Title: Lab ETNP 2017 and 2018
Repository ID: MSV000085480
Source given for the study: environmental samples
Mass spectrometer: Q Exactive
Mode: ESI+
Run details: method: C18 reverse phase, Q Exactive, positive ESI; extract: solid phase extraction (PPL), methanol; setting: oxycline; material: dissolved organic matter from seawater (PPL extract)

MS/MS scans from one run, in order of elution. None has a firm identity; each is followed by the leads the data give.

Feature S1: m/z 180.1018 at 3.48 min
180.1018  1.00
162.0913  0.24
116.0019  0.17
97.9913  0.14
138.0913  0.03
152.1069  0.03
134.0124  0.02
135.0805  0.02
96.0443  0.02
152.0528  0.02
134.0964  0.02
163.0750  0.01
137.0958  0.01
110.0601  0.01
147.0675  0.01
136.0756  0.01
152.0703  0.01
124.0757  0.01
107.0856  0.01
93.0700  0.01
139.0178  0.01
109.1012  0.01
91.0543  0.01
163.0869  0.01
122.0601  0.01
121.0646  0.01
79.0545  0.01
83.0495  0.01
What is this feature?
Ion formula C10H14NO2+; adduct and structure open. A better scan would help confirm this.

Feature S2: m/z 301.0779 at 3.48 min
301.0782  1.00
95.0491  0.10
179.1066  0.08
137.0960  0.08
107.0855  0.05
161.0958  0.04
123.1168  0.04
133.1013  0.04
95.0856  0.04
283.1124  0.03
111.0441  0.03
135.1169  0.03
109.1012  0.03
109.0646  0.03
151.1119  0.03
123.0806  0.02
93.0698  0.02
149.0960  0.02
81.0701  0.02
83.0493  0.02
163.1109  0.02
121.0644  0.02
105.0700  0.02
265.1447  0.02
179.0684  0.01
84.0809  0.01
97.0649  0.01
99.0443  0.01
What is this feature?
Small ions: 149.0960 C10H13O+, 137.0960 C9H13O+, 123.0806 C8H11O+, 111.0441 C6H7O2+, 109.0646 C7H9O+, 107.0855 C8H11+, 105.0700 C8H9+, 99.0443 C5H7O2+, 97.0649 C6H9O+, 95.0856 C7H11+, 95.0491 C6H7O+, 93.0698 C7H9+, 84.0809 C5H10N+, 83.0493 C5H7O+, 81.0701 C6H9+.

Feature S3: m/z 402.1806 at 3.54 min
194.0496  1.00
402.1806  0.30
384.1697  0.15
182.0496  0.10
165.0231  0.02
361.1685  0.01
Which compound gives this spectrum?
Mass differences fit H2O to 384.1697.

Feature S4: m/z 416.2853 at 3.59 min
89.0598  1.00 "C4H9O2+"
133.0860  0.87 "C6H13O3+"
371.2281  0.50 "C16H35O9+ (C2H7N lost)"
177.1122  0.30 "C8H17O4+"
375.1391  0.09
416.2796  0.08
283.1748  0.07 "C12H27O7+"
87.0443  0.05 "C4H7O2+"
381.1536  0.05
221.1383  0.04
318.2798  0.03
327.2032  0.03
363.1428  0.03
107.0704  0.03
345.1705  0.03
363.1823  0.03
239.1490  0.02
345.1324  0.02
99.0440  0.02
109.0654  0.02
398.1684  0.02
399.1645  0.02
173.0964  0.02
131.0700  0.02
327.1638  0.02
375.1852  0.02
398.2109  0.02
255.1387  0.02
Identity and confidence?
Ion C18H42NO9+, likely [M+NH4]+ of C18H38O9; structure open. Likely class: Organooxygen compounds.
Ranked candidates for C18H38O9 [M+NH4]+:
3,6,9,12,15,18,21,24-octaoxahexacosan-1-ol, CCOCCOCCOCCOCCOCCOCCOCCOCCO: 0.41
something else: 0.59

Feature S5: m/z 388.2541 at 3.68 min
89.0598  1.00 "C4H9O2+ (piece *CCOCCO)"
133.0859  0.75 "C6H13O3+ (piece *CCOCCOCCO)"
371.2281  0.25 "C16H35O9+ (NH3 lost)"
177.1124  0.23 "C8H17O4+ (piece *CCOCCOCCOCCO)"
347.1498  0.13
370.1749  0.09
335.1494  0.08
353.1584  0.06
371.1633  0.05
317.1398  0.04
283.1761  0.04 "C12H27O7+ (piece *OCCOCCOCCOCCOCCOCCO)"
176.1073  0.03
347.1117  0.03
87.0443  0.03
109.0652  0.03
124.0752  0.03
327.2007  0.02
107.0703  0.02
353.1191  0.02
95.0494  0.02
271.1312  0.02
187.1117  0.02
165.0915  0.02
83.0491  0.02
239.1475  0.02
125.0595  0.02
155.0697  0.02
344.2236  0.02
What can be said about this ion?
Likely Octaethylene glycol, OCCOCCOCCOCCOCCOCCOCCOCCO (C16H34O9, [M+NH4]+). Likely class: Organooxygen compounds.
Ranked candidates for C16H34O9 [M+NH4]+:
Octaethylene glycol, OCCOCCOCCOCCOCCOCCOCCOCCO: 0.87
something else: 0.13

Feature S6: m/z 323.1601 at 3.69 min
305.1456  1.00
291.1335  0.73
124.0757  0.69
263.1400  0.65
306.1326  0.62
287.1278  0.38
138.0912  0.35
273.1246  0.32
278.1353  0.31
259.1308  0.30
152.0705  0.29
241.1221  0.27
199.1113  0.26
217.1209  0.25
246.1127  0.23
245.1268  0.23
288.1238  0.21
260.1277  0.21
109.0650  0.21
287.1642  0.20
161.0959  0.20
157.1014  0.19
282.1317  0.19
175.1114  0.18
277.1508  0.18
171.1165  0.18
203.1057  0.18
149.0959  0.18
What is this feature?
Mass differences fit NH3 to 306.1326, CH4O to 291.1335, H2O + NH3 to 288.1238, C2H4O2 to 263.1400. Small ions: 171.1165 C13H15+, 157.1014 C12H13+, 152.0705 C8H10NO2+, 149.0959 C10H13O+, 138.0912 C8H12NO+, 124.0757 C7H10NO+, 109.0650 C7H9O+.

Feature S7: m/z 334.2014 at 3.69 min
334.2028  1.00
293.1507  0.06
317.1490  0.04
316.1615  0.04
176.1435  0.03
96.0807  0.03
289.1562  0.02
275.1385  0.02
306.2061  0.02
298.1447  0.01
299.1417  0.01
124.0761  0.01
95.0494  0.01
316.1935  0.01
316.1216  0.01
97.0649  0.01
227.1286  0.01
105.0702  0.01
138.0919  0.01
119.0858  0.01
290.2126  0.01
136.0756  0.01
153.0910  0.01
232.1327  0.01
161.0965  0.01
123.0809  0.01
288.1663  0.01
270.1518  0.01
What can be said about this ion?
Tentative composition C19H28NO4+.

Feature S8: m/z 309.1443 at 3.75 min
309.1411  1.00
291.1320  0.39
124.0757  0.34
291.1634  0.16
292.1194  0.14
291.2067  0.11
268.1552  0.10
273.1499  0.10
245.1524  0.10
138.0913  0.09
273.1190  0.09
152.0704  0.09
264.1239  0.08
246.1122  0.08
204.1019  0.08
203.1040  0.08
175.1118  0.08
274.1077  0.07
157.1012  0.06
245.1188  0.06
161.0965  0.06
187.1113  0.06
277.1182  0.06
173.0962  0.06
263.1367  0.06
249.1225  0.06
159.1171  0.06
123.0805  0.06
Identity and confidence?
Mass differences fit CH4O to 277.1182, H2O + NH3 to 274.1077, CH3NO to 264.1239, C2H4O2 to 249.1225. Small ions: 157.1012 C12H13+, 152.0704 C8H10NO2+, 138.0913 C8H12NO+, 124.0757 C7H10NO+, 123.0805 C8H11O+.

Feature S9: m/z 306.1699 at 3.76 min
306.1705  1.00 "C17H24NO4+ (precursor)"
288.1600  0.17 "C17H22NO3+ (H2O lost)"
274.1435  0.16 "C16H20NO3+ (CH4O lost)"
256.1333  0.10 "C16H18NO2+ (CH6O2 lost)"
96.0808  0.09 "C6H10N+"
228.1383  0.07 "C15H18NO+ (C2H6O3 lost)"
260.2010  0.07
289.0642  0.05
260.1649  0.05 "C16H22NO2+ (CH2O2 lost)"
288.1261  0.04
288.1959  0.04
205.0854  0.03 "C12H13O3+"
265.1589  0.02
289.1507  0.02
289.1187  0.02
119.0858  0.02 "C9H11+"
270.1506  0.02
228.1026  0.02 "C14H14NO2+ (C3H10O2 lost)"
261.1580  0.02
177.0912  0.02 "C11H13O2+"
214.0867  0.02
260.1305  0.02
218.1182  0.02 "C13H16NO2+ (C4H8O2 lost)"
261.1234  0.02
109.0648  0.01 "C7H9O+"
124.0759  0.01 "C7H10NO+"
192.0654  0.01 "C10H10NO3+"
173.0597  0.01 "C11H9O2+"
What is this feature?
Ion C17H24NO4+, likely [M+H]+ of C17H23NO4; structure open.

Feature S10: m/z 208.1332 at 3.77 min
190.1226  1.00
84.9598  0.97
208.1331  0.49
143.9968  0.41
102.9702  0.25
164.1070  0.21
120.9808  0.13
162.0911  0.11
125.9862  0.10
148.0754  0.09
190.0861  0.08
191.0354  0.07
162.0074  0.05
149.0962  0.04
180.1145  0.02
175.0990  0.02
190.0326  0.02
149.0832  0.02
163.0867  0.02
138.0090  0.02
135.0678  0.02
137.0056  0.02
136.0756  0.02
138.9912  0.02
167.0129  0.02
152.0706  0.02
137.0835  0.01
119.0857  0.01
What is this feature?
Tentative composition C12H18NO2+. This spectrum alone may not be enough to confirm it.

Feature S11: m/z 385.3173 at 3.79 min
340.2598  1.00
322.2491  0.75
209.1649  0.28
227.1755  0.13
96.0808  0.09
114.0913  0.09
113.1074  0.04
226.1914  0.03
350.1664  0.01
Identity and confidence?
Ranked ion formulas (unconfirmed): C20H41N4O3+ (97% of fragment height). Top candidate: [M+H]+ of C20H40N4O3. Under C20H41N4O3+: assigned ions: 340.2598 C18H34N3O3+, 322.2491 C18H32N3O2+, 227.1755 C12H23N2O2+, 209.1649 C12H21N2O+, 114.0913 C6H12NO+, 113.1074 C6H13N2+, 96.0808 C6H10N+. Mass differences fit C2H7N to 340.2598.

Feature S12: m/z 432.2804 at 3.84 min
89.0597  1.00 "C4H9O2+ (piece *CCOCCO)"
133.0858  0.67 "C6H13O3+ (piece *CCOCCOCCO)"
177.1121  0.19 "C8H17O4+ (piece *CCOCCOCCOCCO)"
415.2536  0.16 "C18H39O10+ (NH3 lost)"
87.0441  0.06 "C4H7O2+"
221.1383  0.03
107.0702  0.02
131.0703  0.02
371.2274  0.02
327.2012  0.02
283.1750  0.02
239.1489  0.01
Which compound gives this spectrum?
Likely Nonaethylene glycol, OCCOCCOCCOCCOCCOCCOCCOCCOCCO (C18H38O10, [M+NH4]+). Likely class: Organooxygen compounds.
Ranked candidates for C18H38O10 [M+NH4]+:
Nonaethylene glycol, OCCOCCOCCOCCOCCOCCOCCOCCOCCO: 0.88
something else: 0.12

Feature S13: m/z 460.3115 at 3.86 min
89.0597  1.00 "C4H9O2+"
133.0859  0.91 "C6H13O3+"
415.2536  0.35 "C18H39O10+ (C2H7N lost)"
177.1122  0.30 "C8H17O4+"
460.3150  0.10 "C20H46NO10+ (precursor)"
221.1385  0.04 "C10H21O5+"
87.0441  0.04 "C4H7O2+"
283.1749  0.04 "C12H27O7+"
371.2267  0.04 "C16H35O9+ (C4H11NO lost)"
327.2002  0.04 "C14H31O8+"
107.0703  0.03
239.1488  0.03
131.0705  0.03
442.1954  0.02
443.1868  0.01
93.0700  0.01
419.1683  0.01
83.0491  0.01
What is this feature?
Tentatively PEG-10EO, CCOCCOCCOCCOCCOCCOCCOCCOCCOCCO (C20H42O10, [M+NH4]+). Likely class: Organooxygen compounds.
Ranked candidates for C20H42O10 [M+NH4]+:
PEG-10EO, CCOCCOCCOCCOCCOCCOCCOCCOCCOCCO: 0.55
something else: 0.45

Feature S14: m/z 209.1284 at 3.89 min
209.1288  1.00 "C11H17N2O2+ (precursor)"
164.1070  0.11 "C10H14NO+ (CH3NO lost)"
165.1018  0.11 "C9H13N2O+ (C2H4O lost)"
84.9599  0.08
192.1020  0.07 "C11H14NO2+ (NH3 lost)"
149.0963  0.06 "C10H13O+ (CH4N2O lost)"
121.1012  0.05 "C9H13+ (C2H4N2O2 lost)"
163.1117  0.05
84.0809  0.05 "C5H10N+"
181.1339  0.05 "C10H17N2O+ (CO lost)"
191.1062  0.04
150.0912  0.04 "C9H12NO+ (C2H5NO lost)"
145.1012  0.04
107.0855  0.04 "C8H11+"
191.1195  0.03
131.0855  0.03 "C10H11+ (CH6N2O2 lost)"
93.0700  0.03 "C7H9+"
119.0855  0.03 "C9H11+ (C2H6N2O2 lost)"
143.9970  0.03
177.1022  0.02 "C10H13N2O+ (CH4O lost)"
135.0804  0.02 "C9H11O+ (C2H6N2O lost)"
109.0648  0.02 "C7H9O+"
105.0699  0.02 "C8H9+"
102.9703  0.02
121.0649  0.02 "C8H9O+ (C3H8N2O lost)"
123.0805  0.02 "C8H11O+ (C3H6N2O lost)"
124.0757  0.02 "C7H10NO+ (C4H7NO lost)"
164.0705  0.02 "C9H10NO2+ (C2H7N lost)"
Best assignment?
Tentative composition C11H17N2O2+.

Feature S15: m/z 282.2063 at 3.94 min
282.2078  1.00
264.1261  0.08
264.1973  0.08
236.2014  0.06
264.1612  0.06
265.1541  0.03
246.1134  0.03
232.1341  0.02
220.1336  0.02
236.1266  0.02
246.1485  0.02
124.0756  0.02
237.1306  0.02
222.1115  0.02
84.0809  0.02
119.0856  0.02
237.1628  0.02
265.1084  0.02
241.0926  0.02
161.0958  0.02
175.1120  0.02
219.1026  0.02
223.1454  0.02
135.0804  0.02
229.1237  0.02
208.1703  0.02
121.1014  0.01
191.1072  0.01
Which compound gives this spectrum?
Ion formula C16H28NO3+; adduct and structure open.

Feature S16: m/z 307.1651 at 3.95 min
307.1643  1.00 "C16H23N2O4+ (precursor)"
289.1522  0.26
248.1283  0.18 "C14H18NO3+ (C2H5NO lost)"
290.1397  0.12 "C16H20NO4+ (NH3 lost)"
266.1386  0.12 "C14H20NO4+ (C2H3N lost)"
275.1391  0.11 "C15H19N2O3+ (CH4O lost)"
243.1361  0.08
124.0758  0.08 "C7H10NO+"
271.1348  0.07
173.0959  0.07 "C12H13O+"
201.1269  0.06 "C14H17O+"
262.1448  0.06 "C15H20NO3+ (CH3NO lost)"
289.1162  0.06
229.1229  0.06 "C15H17O2+ (CH6N2O2 lost)"
109.0649  0.06 "C7H9O+"
145.1013  0.05 "C11H13+"
261.1533  0.05
159.1168  0.05 "C12H15+"
272.1287  0.05 "C16H18NO3+ (H2O + NH3 lost)"
138.0911  0.05 "C8H12NO+"
157.1010  0.05 "C12H13+"
175.1121  0.05 "C12H15O+"
123.0803  0.05 "C8H11O+"
187.1120  0.05 "C13H15O+"
233.1305  0.04
95.0492  0.04 "C6H7O+"
152.0702  0.04 "C8H10NO2+"
244.0966  0.04 "C14H14NO3+ (C2H9NO lost)"
What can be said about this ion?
Tentative composition C16H23N2O4+.

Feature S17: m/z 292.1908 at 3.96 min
292.1917  1.00 "C17H26NO3+ (precursor)"
274.1804  0.10 "C17H24NO2+ (H2O lost)"
86.0350  0.08
274.1459  0.06
275.1393  0.05
247.1443  0.05
124.0757  0.04 "C7H10NO+"
251.1415  0.04
248.1650  0.03 "C15H22NO2+ (C2H4O lost)"
125.0791  0.03
246.1838  0.02
163.1482  0.02 "C12H19+"
133.1009  0.02 "C10H13+"
190.1587  0.02 "C13H20N+"
205.1585  0.02 "C14H21O+ (C3H5NO2 lost)"
233.1292  0.02
122.0600  0.02 "C7H8NO+"
204.1382  0.02 "C13H18NO+ (C4H8O2 lost)"
107.0856  0.02 "C8H11+"
135.0805  0.02 "C9H11O+"
234.1132  0.02 "C13H16NO3+ (C4H10 lost)"
96.0807  0.02 "C6H10N+"
149.0965  0.01 "C10H13O+"
110.0601  0.01 "C6H8NO+"
230.1179  0.01 "C14H16NO2+ (C3H10O lost)"
256.1357  0.01
138.0909  0.01 "C8H12NO+"
93.0701  0.01 "C7H9+"
Annotation?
Tentative composition C17H26NO3+.

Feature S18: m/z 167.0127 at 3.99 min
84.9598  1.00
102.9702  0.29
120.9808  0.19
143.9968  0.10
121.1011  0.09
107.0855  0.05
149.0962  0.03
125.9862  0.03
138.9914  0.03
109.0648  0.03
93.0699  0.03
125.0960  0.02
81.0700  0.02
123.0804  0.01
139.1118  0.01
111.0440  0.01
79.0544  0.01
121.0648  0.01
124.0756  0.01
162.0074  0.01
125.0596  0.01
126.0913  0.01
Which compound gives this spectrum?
Likely inorganic or metal-containing ion.

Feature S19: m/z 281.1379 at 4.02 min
281.1394  1.00 "C15H21O5+ (precursor)"
147.1168  0.66 "C11H15+"
264.1229  0.52
263.1322  0.30
246.1126  0.25
236.1280  0.24
175.1117  0.18 "C12H15O+"
217.1218  0.15 "C14H17O2+ (CH2O2 + H2O lost)"
218.1174  0.14
124.0757  0.14
203.1064  0.14 "C13H15O2+ (C2H6O3 lost)"
135.0804  0.13 "C9H11O+"
245.1152  0.13
119.0856  0.12 "C9H11+"
161.0961  0.11 "C11H13O+"
138.0911  0.11
137.0961  0.09 "C9H13O+"
133.1011  0.09 "C10H13+"
199.1114  0.09 "C14H15O+ (CH6O4 lost)"
189.1272  0.08 "C13H17O+ (C2H4O4 lost)"
235.1337  0.08 "C14H19O3+ (CH2O2 lost)"
157.1012  0.08 "C12H13+"
97.0648  0.08 "C6H9O+"
105.0699  0.08 "C8H9+"
121.1012  0.08 "C9H13+"
235.1802  0.07
109.0647  0.07 "C7H9O+"
171.1166  0.07 "C13H15+"
Annotation?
Ion C15H21O5+, likely [M+H]+ of C15H20O5; structure open.
